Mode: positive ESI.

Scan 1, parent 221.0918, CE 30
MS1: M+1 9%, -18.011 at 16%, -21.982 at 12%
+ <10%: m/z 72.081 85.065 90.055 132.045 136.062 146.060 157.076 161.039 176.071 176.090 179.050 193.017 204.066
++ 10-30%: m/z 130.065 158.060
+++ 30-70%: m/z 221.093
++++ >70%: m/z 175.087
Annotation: [M+H]+ of C11H12N2O3; best candidate, uncertain: Oxindolylalanine, NC(CC1C(=O)Nc2ccccc21)C(=O)O. Eluted at 0.9 min.
Peaks: 130.065 = C9H8N+ (C2H5NO3 lost); 132.045 = C8H6NO+ (C3H7NO2 lost); 146.060 = C9H8NO+ (C2H5NO2 lost); 157.076 = C10H9N2+ (CH2O2 + H2O lost); 158.060 = C10H8NO+ (CH5NO2 lost); 175.087 = C10H11N2O+ (CH2O2 lost); 204.066 = C11H10NO3+ (NH3 lost); 221.093 = C11H13N2O3+ (precursor)
Candidates for C11H12N2O3 [M+H]+, with the chance of each: Oxindolylalanine, NC(CC1C(=O)Nc2ccccc21)C(=O)O: 0.62; O=C(O)C1CC2c3ccccc3NOC2N1: 0.04; 2-(3-amino-2-oxo-3,4-dihydro-1H-quinolin-4-yl)acetic acid, NC1C(=O)Nc2ccccc2C1CC(=O)O: 0.04; O=C(O)C1CC2(O)c3ccccc3NC2N1: 0.03; none of these: 0.27

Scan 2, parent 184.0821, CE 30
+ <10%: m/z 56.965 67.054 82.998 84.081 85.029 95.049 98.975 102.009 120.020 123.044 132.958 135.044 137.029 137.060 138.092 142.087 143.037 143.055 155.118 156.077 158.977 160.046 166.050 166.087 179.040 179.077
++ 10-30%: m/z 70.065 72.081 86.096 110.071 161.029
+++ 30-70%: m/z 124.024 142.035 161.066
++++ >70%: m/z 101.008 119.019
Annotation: Losses from the precursor: C3H6 to 142.035. Low-mass fragments fit 156.077 C6H10N3O2+, 110.071 C5H8N3+. Eluted at 0.9 min.

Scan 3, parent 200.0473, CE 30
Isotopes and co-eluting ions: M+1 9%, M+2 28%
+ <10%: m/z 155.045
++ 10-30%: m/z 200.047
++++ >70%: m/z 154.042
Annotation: Likely Fenclonine, NC(Cc1ccc(Cl)cc1)C(=O)O (C9H10ClNO2, [M+H]+). Class: Carboxylic acids and derivatives. Eluted at 0.9 min.
Peaks: 154.042 = C8H9ClN+ (CH2O2 lost); 200.047 = C9H11ClNO2+ (precursor)
Candidates for C9H10ClNO2 [M+H]+, with the chance of each: Fenclonine, NC(Cc1ccc(Cl)cc1)C(=O)O: 0.87; none of these: 0.13

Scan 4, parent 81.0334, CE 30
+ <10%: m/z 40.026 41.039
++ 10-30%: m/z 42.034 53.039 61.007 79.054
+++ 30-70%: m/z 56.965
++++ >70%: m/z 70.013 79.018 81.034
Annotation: Likely formula C5H4O ([M+H]+, ion C5H5O+). The spectrum may be mixed. Eluted at 0.9 min.

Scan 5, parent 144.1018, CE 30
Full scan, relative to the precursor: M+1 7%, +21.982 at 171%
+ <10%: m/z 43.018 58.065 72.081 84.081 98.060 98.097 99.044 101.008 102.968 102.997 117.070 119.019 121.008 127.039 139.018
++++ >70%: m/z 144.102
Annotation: Ion formula C7H14NO2+; adduct and structure open. Eluted at 0.9 min.

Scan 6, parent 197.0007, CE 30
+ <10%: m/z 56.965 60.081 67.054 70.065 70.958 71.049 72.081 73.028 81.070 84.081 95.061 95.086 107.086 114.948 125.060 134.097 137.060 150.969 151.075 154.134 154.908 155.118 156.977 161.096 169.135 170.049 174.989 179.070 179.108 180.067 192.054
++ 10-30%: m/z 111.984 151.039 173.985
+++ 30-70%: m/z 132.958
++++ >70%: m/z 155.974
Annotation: Likely metal adduct ion. Eluted at 1.0 min.

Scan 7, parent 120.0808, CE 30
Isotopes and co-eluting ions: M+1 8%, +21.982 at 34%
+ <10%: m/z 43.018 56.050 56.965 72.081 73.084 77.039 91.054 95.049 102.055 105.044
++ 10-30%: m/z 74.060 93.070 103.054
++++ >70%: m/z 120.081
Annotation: Ion formula C8H10N+; adduct and structure open. Possibly formed in the source. Eluted at 1.0 min.
Peaks: 56.050 = C3H6N+ (C5H4 lost); 77.039 = C6H5+ (C2H5N lost); 91.054 = C7H7+ (CH3N lost); 93.070 = C7H9+ (HCN lost); 103.054 = C8H7+ (NH3 lost); 120.081 = C8H10N+ (precursor)

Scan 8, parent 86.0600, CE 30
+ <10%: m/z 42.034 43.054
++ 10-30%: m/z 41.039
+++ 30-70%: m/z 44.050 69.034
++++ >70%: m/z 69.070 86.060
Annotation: Likely formula C4H7NO ([M+H]+, ion C4H8NO+). The spectrum may be mixed. Eluted at 1.0 min.
Peaks: 41.039 = C3H5+ (CH3NO lost); 42.034 = C2H4N+ (C2H4O lost); 43.054 = C3H7+ (HNCO lost); 44.050 = C2H6N+ (C2H2O lost); 69.034 = C4H5O+ (NH3 lost); 86.060 = C4H8NO+ (precursor)

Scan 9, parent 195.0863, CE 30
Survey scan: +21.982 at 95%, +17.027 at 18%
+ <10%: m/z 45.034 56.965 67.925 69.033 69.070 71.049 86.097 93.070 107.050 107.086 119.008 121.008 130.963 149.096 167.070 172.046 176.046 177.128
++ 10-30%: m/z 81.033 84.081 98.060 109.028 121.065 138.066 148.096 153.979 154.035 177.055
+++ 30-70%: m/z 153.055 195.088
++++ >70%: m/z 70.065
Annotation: Low-mass fragments fit 138.066 C6H8N3O+, 107.086 C8H11+, 107.050 C7H7O+, 98.060 C5H8NO+, 84.081 C5H10N+, 71.049 C4H7O+, 70.065 C4H8N+, 45.034 C2H5O+. Eluted at 1.0 min.

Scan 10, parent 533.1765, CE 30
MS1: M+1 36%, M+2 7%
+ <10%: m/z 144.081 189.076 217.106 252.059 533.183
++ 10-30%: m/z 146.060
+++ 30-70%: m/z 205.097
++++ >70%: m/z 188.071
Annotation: Tentative formulas, best first: C25H29N2O11+ 0.71. Assuming C25H29N2O11+: peaks explained: 205.097 C11H13N2O2+, 188.071 C11H10NO2+, 146.060 C9H8NO+, 144.081 C10H10N+. Eluted at 1.0 min.

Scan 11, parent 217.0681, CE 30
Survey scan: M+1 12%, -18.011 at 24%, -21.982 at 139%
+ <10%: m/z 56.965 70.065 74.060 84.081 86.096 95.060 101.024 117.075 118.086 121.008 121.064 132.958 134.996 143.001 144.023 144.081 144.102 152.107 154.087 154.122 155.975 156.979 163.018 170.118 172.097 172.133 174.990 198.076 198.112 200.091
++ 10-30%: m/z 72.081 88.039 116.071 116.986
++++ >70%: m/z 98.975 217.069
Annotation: Low-mass fragments fit 144.081 C10H10N+, 88.039 C3H6NO2+, 74.060 C3H8NO+, 70.065 C4H8N+. Eluted at 1.0 min.

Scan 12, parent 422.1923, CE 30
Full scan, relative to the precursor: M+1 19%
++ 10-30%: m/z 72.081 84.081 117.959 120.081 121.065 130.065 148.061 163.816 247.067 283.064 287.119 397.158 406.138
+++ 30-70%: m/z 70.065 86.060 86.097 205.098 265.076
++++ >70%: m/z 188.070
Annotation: Low-mass fragments fit 148.061 C6H6N5+, 130.065 C9H8N+, 121.065 C8H9O+, 120.081 C8H10N+, 86.097 C5H12N+, 86.060 C4H8NO+, 84.081 C5H10N+, 72.081 C4H10N+, 70.065 C4H8N+. Eluted at 1.0 min.

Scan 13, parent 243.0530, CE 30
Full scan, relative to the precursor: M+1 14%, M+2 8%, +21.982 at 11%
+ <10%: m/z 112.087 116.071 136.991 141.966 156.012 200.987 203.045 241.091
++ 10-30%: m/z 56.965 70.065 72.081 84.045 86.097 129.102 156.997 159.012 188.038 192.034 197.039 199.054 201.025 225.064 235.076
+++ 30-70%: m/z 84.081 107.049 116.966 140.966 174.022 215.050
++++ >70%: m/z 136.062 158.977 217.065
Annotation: Ion formula C11H12KN2O2+; adduct and structure open. This ion alone may not settle the call. Much of the strong signal is not assigned to this ion. Eluted at 1.0 min.

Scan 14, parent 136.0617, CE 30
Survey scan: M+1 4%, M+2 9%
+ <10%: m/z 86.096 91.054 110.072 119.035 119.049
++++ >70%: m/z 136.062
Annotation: Tentative composition C5H6N5+. Eluted at 1.0 min.

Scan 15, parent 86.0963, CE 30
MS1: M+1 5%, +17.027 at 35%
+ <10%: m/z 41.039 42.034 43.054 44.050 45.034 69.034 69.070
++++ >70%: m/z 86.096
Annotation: Likely formula C5H11N ([M+H]+, ion C5H12N+). Eluted at 1.0 min.
Peaks: 41.039 = C3H5+ (C2H7N lost); 42.034 = C2H4N+ (C3H8 lost); 43.054 = C3H7+ (C2H5N lost); 44.050 = C2H6N+ (C3H6 lost); 69.070 = C5H9+ (NH3 lost); 86.096 = C5H12N+ (precursor)
Candidates for C5H11N [M+H]+, with the chance of each: 3-methylbutan-1-imine, CC(C)CC=N: 0.14; Piperidine, C1CCNCC1: 0.07; 2-Methylpyrrolidine, CC1CCCN1: 0.04; none of these: 0.75

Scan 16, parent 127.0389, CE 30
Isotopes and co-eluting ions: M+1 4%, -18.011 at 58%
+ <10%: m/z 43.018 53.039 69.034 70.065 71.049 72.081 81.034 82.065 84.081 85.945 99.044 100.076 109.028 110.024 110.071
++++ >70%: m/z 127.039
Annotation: Losses from the precursor: H2O to 109.028, CO to 99.044, CH2O2 to 81.034, C2H2O3 to 53.039. Low-mass fragments fit 109.028 C6H5O2+, 99.044 C5H7O2+, 81.034 C5H5O+, 71.049 C4H7O+, 69.034 C4H5O+, 53.039 C4H5+, 43.018 C2H3O+. Eluted at 1.0 min.

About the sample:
Source: Medicago sativa (alfalfa silage)
Acquired on: Thermo Orbitrap Exploris 120
Treatment: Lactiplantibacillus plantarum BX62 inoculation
Method: positive mode
Material: alfalfa silage
Sample metadata: factor: BX62 inoculation; chromatography: Reversed phase; Phenomenex Kinetex HILIC (50 x 2.1 mm, 2.6 μm); sample source: BX62 Silage
Dataset: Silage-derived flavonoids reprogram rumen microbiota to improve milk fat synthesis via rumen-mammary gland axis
